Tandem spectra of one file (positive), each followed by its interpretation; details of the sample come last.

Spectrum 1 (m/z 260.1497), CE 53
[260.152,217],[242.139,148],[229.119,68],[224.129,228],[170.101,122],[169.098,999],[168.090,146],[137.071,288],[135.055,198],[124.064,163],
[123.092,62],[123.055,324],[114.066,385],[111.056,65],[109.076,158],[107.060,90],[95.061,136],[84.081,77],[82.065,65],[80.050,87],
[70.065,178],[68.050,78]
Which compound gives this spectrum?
Best ion formula, uncertain: C12H22NO5+. This spectrum alone may not be enough to confirm it. The spectrum may be mixed. Retention 21.8 min.

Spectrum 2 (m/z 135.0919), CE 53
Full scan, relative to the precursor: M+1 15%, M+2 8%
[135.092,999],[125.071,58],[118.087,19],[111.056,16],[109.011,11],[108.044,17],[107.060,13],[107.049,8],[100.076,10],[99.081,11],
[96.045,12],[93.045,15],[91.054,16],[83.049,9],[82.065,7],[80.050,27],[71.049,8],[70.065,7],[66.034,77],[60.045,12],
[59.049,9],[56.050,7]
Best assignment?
Ion formula C8H11N2+; adduct and structure open. Retention 21.9 min.

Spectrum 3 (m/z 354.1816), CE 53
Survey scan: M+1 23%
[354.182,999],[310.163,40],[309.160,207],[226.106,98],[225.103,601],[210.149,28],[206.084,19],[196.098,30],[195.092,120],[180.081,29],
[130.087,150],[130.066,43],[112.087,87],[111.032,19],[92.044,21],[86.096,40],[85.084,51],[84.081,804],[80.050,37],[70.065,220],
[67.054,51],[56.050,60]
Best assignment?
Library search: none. Ranked ion formulas (unconfirmed): C20H24N3O3+ (score 0.86, explains 83%). If right, neutral C20H23N3O3, [M+H]+. Under C20H24N3O3+: main product ions: 309.160 C19H21N2O2+, 225.103 C14H13N2O+, 195.092 C13H11N2+, 130.087 C6H12NO2+, 130.066 C9H8N+, 112.087 C5H10N3+, 86.096 C5H12N+, 84.081 C5H10N+, 80.050 C5H6N+, 70.065 C4H8N+, 67.054 C5H7+, 56.050 C3H6N+. Precursor loses CH3NO to 309.160. Retention 21.9 min.

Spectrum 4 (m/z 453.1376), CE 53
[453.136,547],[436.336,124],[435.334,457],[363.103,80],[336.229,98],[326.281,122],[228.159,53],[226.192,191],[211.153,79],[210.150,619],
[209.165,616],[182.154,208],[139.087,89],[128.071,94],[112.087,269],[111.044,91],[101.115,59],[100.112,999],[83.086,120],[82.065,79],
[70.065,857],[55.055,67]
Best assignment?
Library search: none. Ranked ion formulas (unconfirmed): C17H21N6O9+ (score 0.47, explains 71%). By mass alone: 139.087 C7H11N2O+, 128.071 C6H10NO2+, 112.087 C5H10N3+, 111.044 C6H7O2+, 100.112 C6H14N+, 83.086 C6H11+, 82.065 C5H8N+, 70.065 C4H8N+, 55.055 C4H7+. Possible markers: 70.065 (proline immonium). The spectrum may be mixed. Retention 21.9 min.

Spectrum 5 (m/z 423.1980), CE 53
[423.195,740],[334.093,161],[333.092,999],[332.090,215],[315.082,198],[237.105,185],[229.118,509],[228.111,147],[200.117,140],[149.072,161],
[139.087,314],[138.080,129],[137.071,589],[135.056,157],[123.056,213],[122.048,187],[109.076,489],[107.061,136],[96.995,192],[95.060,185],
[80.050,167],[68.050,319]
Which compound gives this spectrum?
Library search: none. No confident formula. By mass alone: 139.087 C7H11N2O+, 137.071 C7H9N2O+, 123.056 C6H7N2O+, 109.076 C6H9N2+, 107.061 C6H7N2+, 95.060 C5H7N2+, 80.050 C5H6N+, 68.050 C4H6N+. The spectrum may be mixed. Retention 21.9 min.

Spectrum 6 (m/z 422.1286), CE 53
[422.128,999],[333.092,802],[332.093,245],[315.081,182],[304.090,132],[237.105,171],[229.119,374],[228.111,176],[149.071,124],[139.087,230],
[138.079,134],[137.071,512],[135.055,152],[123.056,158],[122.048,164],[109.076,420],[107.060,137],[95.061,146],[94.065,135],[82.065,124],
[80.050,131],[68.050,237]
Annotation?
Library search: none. Ranked ion formulas (unconfirmed): C20H22ClFN3O4+ (score 0.12, explains 100%). By mass alone: 139.087 C7H11N2O+, 137.071 C7H9N2O+, 123.056 C6H7N2O+, 109.076 C6H9N2+, 107.060 C6H7N2+, 95.061 C5H7N2+, 94.065 C6H8N+, 82.065 C5H8N+, 80.050 C5H6N+, 68.050 C4H6N+. Retention 21.9 min.

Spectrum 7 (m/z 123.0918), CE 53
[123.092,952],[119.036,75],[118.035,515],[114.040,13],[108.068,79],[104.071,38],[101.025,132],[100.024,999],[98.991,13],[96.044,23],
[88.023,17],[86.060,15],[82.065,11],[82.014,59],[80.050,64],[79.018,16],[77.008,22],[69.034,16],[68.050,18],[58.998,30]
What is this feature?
Best ion formula, uncertain: C7H11N2+. This spectrum alone may not be enough to confirm it. Much of the strong signal is not assigned to this ion. The spectrum may be mixed. Retention 21.9 min.

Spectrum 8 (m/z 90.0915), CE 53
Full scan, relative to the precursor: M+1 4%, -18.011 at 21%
[90.091,362] [precursor],[73.084,52],[73.065,138] [C4H9O+ (loss of NH3)],[73.048,30],[72.081,999] [C4H10N+ (loss of H2O)],[72.045,926],[70.065,32],[60.045,64] [C2H6NO+ (loss of C2H6)],[57.057,50],[56.965,27],
[56.058,16],[55.055,262] [C4H7+ (loss of H2O + NH3)],[53.039,17]
What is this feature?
Likely formula C4H11NO ([M+H]+, ion C4H12NO+). Retention 21.9 min.
Chance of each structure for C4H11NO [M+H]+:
4-Amino-1-butanol, NCCCCO: 25%
butan-2-yl(oxido)azanium, CCC(C)[NH2+][O-]: 6%
1-aminobutan-2-ol, CCC(O)CN: 6%
Dimethylethanolamine, CN(C)CCO: 4%
2-aminobutan-1-ol, CCC(N)CO: 3%
other: 56%

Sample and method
Study organism: Mus musculus
Acquired on: Thermo Q Exactive Orbitrap
Sample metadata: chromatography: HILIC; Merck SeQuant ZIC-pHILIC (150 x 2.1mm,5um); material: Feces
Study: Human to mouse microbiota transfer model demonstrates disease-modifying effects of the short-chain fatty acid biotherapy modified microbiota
